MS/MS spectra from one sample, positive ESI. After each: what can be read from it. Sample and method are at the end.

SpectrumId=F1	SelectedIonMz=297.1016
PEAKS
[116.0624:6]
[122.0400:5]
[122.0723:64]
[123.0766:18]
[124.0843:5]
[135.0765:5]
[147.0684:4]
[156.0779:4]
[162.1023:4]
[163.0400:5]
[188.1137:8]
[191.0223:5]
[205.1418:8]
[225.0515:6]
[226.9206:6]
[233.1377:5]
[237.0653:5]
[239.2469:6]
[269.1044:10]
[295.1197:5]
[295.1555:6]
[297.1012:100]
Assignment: Ion formula probably C12H17N4O3S+. This scan alone may not settle the call. Confidence 0.76. Retention time: 36 s.
Annotated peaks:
- 122.0723: C8H10O+•
- 135.0765: C4H11N2O3+ (C8H6N2S lost)
- 162.1023: C9H12N3+ (C3H5NO3S lost)
- 191.0223: C4H7N4O3S+ (C8H10 lost)
- 297.1012: C12H17N4O3S+ precursor

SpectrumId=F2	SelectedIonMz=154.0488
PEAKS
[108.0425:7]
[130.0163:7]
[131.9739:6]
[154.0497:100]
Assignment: Ion formula C7H8NO3+; adduct and structure open. This scan alone may not settle the call. Retention time: 48 s.

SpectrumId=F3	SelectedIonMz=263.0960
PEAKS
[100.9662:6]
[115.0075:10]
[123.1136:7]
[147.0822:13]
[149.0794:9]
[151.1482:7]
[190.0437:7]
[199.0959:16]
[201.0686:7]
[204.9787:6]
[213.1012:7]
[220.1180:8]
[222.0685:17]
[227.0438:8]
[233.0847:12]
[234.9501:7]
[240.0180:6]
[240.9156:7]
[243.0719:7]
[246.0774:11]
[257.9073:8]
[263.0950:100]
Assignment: Ion formula probably C12H15N4OS+. Retention time: 61 s.

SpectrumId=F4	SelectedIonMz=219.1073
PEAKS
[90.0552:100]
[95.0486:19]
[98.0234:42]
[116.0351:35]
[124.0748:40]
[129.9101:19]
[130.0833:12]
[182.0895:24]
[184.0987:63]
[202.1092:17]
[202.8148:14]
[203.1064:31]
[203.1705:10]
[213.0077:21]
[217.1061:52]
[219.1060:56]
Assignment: Low-mass fragments fit 98.0234 C4H4NO2+, 90.0552 C3H8NO2+. No confident formula. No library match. Retention time: 63 s.

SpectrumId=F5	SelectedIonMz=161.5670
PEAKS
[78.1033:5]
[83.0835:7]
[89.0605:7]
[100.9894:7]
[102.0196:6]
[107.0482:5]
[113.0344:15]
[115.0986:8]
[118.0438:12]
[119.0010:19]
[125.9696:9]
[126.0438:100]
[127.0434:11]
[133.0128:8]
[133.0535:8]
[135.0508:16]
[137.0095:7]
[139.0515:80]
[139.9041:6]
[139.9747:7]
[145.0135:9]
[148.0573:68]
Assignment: No confident formula. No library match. Retention time: 131 s.

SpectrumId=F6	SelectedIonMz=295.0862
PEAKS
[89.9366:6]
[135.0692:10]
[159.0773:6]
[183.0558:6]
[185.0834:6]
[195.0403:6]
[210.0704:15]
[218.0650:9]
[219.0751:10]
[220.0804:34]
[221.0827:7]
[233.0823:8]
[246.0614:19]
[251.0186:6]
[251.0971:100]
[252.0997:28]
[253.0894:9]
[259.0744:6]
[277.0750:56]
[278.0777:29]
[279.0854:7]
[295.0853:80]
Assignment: Ion C12H15N4O3S+, likely [M+H]+ of C12H14N4O3S; structure open. Confidence 0.87. Retention time: 150 s.
Annotated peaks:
- 159.0773: C6H11N2O3+ (C6H4N2S lost)
- 183.0558: C11H7N2O+ (CH8N2O2S lost)
- 210.0704: C9H12N3OS+ (C3H3NO2 lost)
- 219.0751: C11H11N2O3+ (CH4N2S lost)
- 251.0971: C11H15N4OS+ (CO2 lost)
- 277.0750: C12H13N4O2S+ (H2O lost)
- 295.0853: C12H15N4O3S+ precursor

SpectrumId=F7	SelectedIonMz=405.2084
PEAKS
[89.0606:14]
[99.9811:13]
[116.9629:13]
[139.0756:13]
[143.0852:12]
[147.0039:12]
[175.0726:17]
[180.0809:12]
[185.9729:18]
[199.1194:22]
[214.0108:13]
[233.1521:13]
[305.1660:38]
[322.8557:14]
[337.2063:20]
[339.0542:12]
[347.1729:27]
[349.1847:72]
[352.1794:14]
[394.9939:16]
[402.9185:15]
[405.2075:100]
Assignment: Ion formula probably C24H26FN4O+. Retention time: 155 s.

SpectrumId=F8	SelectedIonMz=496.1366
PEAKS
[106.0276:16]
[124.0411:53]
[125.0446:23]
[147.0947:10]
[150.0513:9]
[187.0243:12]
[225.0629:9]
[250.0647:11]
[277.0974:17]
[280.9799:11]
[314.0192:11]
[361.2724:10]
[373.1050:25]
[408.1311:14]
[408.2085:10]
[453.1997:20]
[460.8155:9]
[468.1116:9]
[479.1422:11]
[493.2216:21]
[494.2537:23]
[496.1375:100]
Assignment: Ion formula probably C24H22N3O9+. This scan alone may not settle the call. Retention time: 155 s.

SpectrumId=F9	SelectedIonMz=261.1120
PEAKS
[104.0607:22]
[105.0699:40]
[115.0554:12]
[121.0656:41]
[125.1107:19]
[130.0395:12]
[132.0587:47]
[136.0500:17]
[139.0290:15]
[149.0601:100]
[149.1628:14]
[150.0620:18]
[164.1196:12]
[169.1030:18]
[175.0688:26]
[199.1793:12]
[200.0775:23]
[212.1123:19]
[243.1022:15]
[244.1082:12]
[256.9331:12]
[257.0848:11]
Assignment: Mass differences fit H2O to 243.1022. Low-mass fragments fit 130.0395 C7H4N3+, 121.0656 C8H9O+, 105.0699 C8H9+. No confident formula. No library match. Retention time: 221 s.

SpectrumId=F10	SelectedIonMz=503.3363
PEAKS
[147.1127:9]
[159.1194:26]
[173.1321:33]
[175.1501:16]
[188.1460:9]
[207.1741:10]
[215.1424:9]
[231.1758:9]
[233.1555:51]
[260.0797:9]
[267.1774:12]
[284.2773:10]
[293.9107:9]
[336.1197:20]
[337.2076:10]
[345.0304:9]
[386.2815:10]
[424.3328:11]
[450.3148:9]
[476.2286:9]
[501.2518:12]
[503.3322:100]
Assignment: Low-mass fragments fit 173.1321 C13H17+, 147.1127 C6H15N2O2+. No confident formula. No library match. Retention time: 272 s.

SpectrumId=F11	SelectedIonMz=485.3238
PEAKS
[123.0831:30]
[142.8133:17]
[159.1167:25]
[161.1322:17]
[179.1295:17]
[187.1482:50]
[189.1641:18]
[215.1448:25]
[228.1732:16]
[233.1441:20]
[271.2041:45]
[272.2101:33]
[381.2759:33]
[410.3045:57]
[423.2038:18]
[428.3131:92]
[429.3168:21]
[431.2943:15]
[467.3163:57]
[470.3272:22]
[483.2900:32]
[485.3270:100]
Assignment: Ion formula probably C30H45O5+. This scan alone may not settle the call. Retention time: 273 s.

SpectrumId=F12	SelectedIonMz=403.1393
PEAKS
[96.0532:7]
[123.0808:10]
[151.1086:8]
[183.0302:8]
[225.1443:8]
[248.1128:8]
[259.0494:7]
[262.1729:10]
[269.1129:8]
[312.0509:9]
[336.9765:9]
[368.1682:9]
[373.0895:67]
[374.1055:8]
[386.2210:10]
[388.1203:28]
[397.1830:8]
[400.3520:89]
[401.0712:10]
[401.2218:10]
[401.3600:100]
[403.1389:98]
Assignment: Ion formula probably C21H23O8+. This scan alone may not settle the call. Much of the strong signal is not assigned to this ion. Retention time: 283 s.

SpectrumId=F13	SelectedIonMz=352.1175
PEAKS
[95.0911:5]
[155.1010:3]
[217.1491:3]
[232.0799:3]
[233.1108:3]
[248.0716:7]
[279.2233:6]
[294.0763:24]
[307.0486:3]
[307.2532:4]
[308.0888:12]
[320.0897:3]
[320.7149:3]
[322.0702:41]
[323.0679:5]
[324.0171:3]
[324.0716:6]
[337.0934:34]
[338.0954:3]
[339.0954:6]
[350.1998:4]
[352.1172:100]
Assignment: Ion C20H18NO5+, likely [M+H]+ of C20H17NO5; structure open. Confidence 0.79. Retention time: 287 s.
Annotated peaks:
- 248.0716: C16H10NO2+ (C4H8O3 lost)
- 294.0763: C17H12NO4+ (C3H6O lost)
- 320.0897: C19H14NO4+ (CH4O lost)
- 322.0702: C18H12NO5+ (C2H6 lost)
- 337.0934: C19H15NO5+•
- 352.1172: C20H18NO5+ precursor

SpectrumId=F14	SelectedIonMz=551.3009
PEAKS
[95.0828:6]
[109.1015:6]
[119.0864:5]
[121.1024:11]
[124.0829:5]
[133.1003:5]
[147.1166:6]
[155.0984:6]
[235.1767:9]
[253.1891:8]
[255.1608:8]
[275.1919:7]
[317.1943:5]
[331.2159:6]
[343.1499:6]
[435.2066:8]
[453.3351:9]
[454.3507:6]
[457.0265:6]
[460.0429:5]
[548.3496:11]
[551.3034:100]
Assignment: Ion formula probably C28H48NaO7S+. Retention time: 290 s.

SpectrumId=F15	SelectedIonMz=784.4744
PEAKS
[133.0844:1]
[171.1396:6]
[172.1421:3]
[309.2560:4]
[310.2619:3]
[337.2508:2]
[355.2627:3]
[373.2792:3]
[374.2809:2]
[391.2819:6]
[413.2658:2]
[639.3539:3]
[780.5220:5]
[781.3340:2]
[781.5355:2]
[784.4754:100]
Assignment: Ion formula probably C36H72NaO16+. What was isolated is the M+1 isotope of that ion. Confidence 0.73. Retention time: 304 s.

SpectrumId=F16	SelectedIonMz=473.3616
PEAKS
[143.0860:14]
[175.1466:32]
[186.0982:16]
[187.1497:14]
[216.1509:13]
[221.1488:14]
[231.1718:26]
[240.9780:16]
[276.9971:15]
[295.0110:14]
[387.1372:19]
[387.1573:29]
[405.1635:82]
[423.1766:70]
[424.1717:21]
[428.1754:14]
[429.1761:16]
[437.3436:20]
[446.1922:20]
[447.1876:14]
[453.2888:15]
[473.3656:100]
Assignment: Ion formula probably C30H49O4+. Much of the strong signal is not assigned to this ion. Retention time: 312 s.

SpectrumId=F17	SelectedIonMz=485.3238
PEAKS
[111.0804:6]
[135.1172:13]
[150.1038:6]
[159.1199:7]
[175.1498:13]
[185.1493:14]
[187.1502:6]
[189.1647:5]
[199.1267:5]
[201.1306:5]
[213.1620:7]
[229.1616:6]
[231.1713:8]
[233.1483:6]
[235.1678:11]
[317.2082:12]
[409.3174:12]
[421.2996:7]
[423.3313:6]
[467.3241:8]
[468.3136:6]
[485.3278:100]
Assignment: Ion formula C30H45O5+; adduct and structure open. This scan alone may not settle the call. Retention time: 317 s.

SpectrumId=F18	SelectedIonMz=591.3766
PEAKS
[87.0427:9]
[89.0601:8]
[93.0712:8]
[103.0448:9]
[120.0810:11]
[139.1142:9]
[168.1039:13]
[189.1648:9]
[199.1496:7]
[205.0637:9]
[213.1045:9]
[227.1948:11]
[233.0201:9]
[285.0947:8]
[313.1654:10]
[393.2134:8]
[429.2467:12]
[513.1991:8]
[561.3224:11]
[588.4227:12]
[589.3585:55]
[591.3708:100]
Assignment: Low-mass fragments fit 120.0810 C8H10N+, 89.0601 C4H9O2+. No confident formula. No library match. Retention time: 320 s.

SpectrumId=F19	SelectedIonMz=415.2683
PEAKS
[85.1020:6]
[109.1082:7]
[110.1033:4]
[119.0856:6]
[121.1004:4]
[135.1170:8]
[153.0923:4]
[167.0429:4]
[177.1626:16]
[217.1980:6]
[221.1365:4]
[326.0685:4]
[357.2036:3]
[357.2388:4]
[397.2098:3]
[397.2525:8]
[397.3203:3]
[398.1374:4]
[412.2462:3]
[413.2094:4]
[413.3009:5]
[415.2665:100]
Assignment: Ion formula probably C22H39O7+. This scan alone may not settle the call. Retention time: 356 s.

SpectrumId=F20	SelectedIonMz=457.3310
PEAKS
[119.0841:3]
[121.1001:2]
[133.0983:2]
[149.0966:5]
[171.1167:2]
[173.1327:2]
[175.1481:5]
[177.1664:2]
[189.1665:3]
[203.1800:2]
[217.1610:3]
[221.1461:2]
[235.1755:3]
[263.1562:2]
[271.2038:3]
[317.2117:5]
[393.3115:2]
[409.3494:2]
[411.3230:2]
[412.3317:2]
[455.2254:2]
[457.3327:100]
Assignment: Ion formula C29H45O4+; adduct and structure open. Retention time: 356 s.

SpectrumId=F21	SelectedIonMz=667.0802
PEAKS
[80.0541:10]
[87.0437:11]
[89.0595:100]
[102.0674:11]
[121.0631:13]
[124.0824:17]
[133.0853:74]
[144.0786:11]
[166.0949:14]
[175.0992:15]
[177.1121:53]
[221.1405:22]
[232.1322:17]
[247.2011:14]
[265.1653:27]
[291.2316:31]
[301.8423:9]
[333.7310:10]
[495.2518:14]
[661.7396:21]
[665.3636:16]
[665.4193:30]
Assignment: Low-mass fragments fit 89.0595 C4H9O2+, 87.0437 C4H7O2+. No confident formula. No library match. Retention time: 368 s.

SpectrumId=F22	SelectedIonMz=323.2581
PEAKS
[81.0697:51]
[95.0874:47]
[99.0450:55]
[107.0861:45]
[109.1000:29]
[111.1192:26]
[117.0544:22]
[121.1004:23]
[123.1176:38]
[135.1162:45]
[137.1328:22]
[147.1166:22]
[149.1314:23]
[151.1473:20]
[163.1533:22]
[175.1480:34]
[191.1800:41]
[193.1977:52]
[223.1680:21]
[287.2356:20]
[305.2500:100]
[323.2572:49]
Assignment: Ion formula C20H35O3+; adduct and structure open. Confidence 1.00. Retention time: 382 s.
Annotated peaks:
- 81.0697: C6H9+
- 99.0450: C5H7O2+
- 107.0861: C8H11+
- 117.0544: C5H9O3+
- 121.1004: C9H13+
- 123.1176: C9H15+
- 135.1162: C10H15+ (C10H20O3 lost)
- 137.1328: C10H17+ (C10H18O3 lost)
- 147.1166: C11H15+ (C9H20O3 lost)
- 149.1314: C11H17+ (C9H18O3 lost)
- 151.1473: C11H19+ (C9H16O3 lost)
- 175.1480: C13H19+ (C7H16O3 lost)
- 191.1800: C14H23+ (C6H12O3 lost)
- 223.1680: C14H23O2+ (C6H12O lost)
- 287.2356: C20H31O+ (2 H2O lost)
- 323.2572: C20H35O3+ precursor

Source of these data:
Organism or sample type: Homo sapiens
Acquired on: maXis
Study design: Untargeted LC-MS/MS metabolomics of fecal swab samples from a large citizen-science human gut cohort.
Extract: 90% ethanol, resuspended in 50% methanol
Clinical group: healthy
Material: feces
Data set: AmericanGut3K dataset
Tags: Fecal
MassIVE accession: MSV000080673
